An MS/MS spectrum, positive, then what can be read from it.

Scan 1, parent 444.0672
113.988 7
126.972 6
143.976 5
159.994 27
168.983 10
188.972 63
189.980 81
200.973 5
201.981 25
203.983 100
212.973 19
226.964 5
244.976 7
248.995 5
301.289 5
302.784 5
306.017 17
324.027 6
Reads as inorganic or metal-containing ion. Observed at 0.6 min.

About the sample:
Acquired on: Thermo Fusion
Sample: run type: standard; material: metabolite standards
Title: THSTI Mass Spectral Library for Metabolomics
Tags: metabolomics, standards
